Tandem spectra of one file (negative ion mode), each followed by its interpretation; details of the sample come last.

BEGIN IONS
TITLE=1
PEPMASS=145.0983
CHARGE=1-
44.9982 1 CHO2-
83.0501 1 C5H7O-
101.0609 1 C5H9O2-
145.0984 100 precursor
END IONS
Ion C6H13N2O2-, likely [M-H]- of C6H14N2O2; structure open. Eluted at 529 s. CE 77.

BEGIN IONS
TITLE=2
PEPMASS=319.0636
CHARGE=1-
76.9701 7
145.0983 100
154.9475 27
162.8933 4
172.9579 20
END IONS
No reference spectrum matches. Formula candidates: C11H16ClN4O3S- (score 0.10, explains 81%). Eluted at 530 s. CE 77.

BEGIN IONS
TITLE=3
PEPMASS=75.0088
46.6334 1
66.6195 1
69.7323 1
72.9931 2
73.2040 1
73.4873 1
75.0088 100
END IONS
The ion is C2H3O3-. This scan alone may not settle the call. Eluted at 531 s. CE 77.

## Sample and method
Sample origin: Mus musculus
Instrument: Thermo orbitrap exploris 240
Preparation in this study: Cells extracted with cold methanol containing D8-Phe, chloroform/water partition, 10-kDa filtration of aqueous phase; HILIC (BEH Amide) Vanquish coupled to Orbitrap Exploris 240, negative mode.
Material: differentiated brown adipocytes
Treatment: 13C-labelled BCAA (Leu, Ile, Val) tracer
Time: 24 h
Genotype: MBC knockout
Sample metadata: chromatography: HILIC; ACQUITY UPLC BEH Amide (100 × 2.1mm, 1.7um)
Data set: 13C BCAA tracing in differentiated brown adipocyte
